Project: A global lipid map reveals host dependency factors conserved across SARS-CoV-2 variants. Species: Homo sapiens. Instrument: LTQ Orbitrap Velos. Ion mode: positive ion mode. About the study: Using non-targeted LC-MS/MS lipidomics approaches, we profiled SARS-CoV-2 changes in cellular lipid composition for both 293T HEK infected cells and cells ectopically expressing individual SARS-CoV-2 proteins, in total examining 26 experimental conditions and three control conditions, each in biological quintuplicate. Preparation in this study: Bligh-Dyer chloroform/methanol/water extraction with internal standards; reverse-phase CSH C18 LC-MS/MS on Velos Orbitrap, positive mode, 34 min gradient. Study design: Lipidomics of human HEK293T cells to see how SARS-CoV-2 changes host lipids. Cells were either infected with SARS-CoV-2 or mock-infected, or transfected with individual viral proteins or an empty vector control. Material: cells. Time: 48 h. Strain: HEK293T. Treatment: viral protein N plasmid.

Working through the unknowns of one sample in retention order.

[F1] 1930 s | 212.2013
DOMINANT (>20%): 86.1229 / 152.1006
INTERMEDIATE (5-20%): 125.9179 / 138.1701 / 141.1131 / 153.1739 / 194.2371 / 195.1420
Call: Best ion formula, uncertain: C13H26NO+. A better scan would help confirm this. Much of the strong signal is not assigned to this ion.

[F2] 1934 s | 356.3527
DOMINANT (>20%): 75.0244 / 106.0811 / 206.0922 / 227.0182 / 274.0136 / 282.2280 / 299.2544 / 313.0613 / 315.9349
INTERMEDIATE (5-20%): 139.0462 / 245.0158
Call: The ion is C22H46NO2+. Much of the strong signal is not assigned to this ion.

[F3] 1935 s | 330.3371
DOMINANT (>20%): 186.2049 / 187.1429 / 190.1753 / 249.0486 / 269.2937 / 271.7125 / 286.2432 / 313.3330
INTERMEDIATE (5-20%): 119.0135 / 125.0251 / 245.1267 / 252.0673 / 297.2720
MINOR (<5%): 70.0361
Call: Best ion formula, uncertain: C20H44NO2+. Much of the strong signal is not assigned to this ion.

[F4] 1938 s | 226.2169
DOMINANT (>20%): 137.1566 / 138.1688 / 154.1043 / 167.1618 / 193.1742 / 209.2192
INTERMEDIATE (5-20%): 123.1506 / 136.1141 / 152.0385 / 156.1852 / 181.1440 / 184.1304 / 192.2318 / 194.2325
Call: Best ion formula, uncertain: C14H28NO+. A better scan would help confirm this. Much of the strong signal is not assigned to this ion.

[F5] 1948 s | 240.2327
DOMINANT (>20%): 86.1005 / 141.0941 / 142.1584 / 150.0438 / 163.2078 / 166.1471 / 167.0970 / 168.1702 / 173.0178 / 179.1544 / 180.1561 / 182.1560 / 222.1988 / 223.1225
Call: The ion is C15H30NO+. A better scan would help confirm this. Much of the strong signal is not assigned to this ion.

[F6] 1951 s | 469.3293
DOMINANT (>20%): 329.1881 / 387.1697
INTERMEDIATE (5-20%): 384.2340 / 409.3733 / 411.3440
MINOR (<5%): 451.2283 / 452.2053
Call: Best ion formula, uncertain: C28H46NaO4+. A better scan would help confirm this. Much of the strong signal is not assigned to this ion.

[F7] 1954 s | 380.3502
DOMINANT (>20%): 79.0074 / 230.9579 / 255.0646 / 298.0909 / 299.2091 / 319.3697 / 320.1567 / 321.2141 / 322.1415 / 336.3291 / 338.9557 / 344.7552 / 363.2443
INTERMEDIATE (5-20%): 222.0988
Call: Best ion formula, uncertain: C22H47NNaO2+. Another ion of the same compound would help confirm this. Much of the strong signal is not assigned to this ion.

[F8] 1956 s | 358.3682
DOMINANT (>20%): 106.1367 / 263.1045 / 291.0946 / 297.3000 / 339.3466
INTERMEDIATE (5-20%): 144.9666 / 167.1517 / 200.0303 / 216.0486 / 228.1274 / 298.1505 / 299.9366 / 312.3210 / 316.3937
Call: The ion is C22H48NO2+. A better scan would help confirm this.

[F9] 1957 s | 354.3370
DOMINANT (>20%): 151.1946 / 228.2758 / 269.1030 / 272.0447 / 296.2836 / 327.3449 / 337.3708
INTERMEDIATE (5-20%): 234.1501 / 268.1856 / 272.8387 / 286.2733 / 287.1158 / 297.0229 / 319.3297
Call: Best ion formula, uncertain: C22H44NO2+. A better scan would help confirm this. Much of the strong signal is not assigned to this ion.

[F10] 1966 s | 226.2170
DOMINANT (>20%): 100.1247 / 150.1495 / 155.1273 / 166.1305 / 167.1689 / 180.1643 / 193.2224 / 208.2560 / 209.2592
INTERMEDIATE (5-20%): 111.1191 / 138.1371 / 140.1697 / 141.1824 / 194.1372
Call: Best ion formula, uncertain: C14H28NO+. Much of the strong signal is not assigned to this ion.

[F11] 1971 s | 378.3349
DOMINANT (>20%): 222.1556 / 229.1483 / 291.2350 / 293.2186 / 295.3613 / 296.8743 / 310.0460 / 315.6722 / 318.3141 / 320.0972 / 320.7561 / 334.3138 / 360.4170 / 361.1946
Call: Best ion formula, uncertain: C22H45NNaO2+. Another ion of the same compound would help confirm this. Much of the strong signal is not assigned to this ion.

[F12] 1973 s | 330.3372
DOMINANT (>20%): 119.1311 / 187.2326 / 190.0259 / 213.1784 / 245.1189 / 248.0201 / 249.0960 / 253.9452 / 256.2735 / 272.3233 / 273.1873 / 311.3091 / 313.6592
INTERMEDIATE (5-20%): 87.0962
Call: Best ion formula, uncertain: C20H44NO2+. Much of the strong signal is not assigned to this ion.

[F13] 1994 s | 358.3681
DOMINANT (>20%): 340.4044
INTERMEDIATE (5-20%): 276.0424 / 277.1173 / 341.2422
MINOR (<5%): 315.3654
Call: Best ion formula, uncertain: C22H48NO2+.

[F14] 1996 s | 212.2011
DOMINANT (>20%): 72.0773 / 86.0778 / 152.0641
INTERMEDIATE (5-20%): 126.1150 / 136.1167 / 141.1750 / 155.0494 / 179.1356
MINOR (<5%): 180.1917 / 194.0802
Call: Best ion formula, uncertain: C13H26NO+. A better scan would help confirm this. Much of the strong signal is not assigned to this ion.

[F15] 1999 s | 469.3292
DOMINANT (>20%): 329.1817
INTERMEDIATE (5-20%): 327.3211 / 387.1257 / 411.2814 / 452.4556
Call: Best ion formula, uncertain: C28H46NaO4+. A better scan would help confirm this. Much of the strong signal is not assigned to this ion.

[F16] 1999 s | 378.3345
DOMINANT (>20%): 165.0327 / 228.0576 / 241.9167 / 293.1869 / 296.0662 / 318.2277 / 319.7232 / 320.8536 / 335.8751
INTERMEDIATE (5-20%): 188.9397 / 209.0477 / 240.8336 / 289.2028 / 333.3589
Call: The ion is C22H45NNaO2+. Another ion of the same compound would help confirm this. Much of the strong signal is not assigned to this ion.

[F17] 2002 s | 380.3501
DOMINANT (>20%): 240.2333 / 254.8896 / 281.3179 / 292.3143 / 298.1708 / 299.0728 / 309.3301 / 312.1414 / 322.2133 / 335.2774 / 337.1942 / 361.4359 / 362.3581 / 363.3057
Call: The ion is C22H47NNaO2+. Another ion of the same compound would help confirm this.

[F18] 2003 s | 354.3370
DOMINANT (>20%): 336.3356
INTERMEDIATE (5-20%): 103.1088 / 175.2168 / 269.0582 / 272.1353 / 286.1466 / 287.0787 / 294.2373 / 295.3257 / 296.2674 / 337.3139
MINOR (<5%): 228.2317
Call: Best ion formula, uncertain: C22H44NO2+. Much of the strong signal is not assigned to this ion.

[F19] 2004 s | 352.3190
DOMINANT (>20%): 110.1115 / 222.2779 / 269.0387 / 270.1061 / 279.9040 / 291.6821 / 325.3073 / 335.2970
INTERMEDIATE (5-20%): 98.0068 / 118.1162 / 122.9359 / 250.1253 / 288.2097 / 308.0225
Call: Best ion formula, uncertain: C20H43NNaO2+. Another ion of the same compound would help confirm this. Much of the strong signal is not assigned to this ion.

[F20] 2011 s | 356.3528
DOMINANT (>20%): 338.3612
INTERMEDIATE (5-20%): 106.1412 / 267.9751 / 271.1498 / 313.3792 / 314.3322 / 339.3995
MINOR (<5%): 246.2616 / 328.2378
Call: Best ion formula, uncertain: C22H46NO2+. Much of the strong signal is not assigned to this ion.

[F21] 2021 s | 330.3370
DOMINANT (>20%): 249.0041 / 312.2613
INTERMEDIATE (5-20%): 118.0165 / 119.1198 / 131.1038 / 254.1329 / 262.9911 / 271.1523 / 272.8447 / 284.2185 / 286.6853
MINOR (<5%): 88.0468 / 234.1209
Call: Best ion formula, uncertain: C20H44NO2+. Much of the strong signal is not assigned to this ion.

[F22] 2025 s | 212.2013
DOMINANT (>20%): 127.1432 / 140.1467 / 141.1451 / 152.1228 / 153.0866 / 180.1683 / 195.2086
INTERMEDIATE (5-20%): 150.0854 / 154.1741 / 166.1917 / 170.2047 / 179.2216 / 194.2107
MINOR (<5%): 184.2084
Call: Best ion formula, uncertain: C13H26NO+. Much of the strong signal is not assigned to this ion.

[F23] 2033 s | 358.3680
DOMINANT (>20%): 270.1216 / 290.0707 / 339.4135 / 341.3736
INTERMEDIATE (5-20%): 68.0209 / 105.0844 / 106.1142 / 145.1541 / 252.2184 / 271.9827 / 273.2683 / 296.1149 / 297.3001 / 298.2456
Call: Best ion formula, uncertain: C22H48NO2+.

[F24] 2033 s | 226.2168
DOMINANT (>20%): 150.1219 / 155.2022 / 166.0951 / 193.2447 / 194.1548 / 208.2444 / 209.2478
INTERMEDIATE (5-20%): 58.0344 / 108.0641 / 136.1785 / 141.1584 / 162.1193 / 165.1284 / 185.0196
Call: Best ion formula, uncertain: C14H28NO+. A better scan would help confirm this. Much of the strong signal is not assigned to this ion.

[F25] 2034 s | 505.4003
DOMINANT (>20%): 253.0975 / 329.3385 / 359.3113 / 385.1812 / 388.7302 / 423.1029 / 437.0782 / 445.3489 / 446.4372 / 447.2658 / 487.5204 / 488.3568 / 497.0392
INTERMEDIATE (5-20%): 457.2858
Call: Best ion formula, uncertain: C30H53N2O4+. A better scan would help confirm this. Much of the strong signal is not assigned to this ion.

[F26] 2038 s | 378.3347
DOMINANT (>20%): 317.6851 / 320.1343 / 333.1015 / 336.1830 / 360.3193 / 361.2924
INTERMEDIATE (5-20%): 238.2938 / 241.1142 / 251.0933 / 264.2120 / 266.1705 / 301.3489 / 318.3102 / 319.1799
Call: Best ion formula, uncertain: C22H45NNaO2+. Another ion of the same compound would help confirm this. Much of the strong signal is not assigned to this ion.

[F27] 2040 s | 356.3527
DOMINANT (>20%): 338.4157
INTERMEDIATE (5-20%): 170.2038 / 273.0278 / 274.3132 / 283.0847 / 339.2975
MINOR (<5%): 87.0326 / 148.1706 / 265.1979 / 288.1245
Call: The ion is C22H46NO2+. Much of the strong signal is not assigned to this ion.

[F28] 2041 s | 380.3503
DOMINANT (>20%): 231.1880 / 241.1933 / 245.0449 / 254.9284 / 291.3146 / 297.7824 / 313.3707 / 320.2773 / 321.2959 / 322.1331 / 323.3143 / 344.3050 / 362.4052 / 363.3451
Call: Best ion formula, uncertain: C22H47NNaO2+. Another ion of the same compound would help confirm this. Much of the strong signal is not assigned to this ion.

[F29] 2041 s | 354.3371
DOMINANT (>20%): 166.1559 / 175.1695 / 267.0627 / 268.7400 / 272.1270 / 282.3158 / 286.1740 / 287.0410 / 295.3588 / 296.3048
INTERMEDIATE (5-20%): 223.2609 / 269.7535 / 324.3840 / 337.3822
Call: Best ion formula, uncertain: C22H44NO2+. Much of the strong signal is not assigned to this ion.
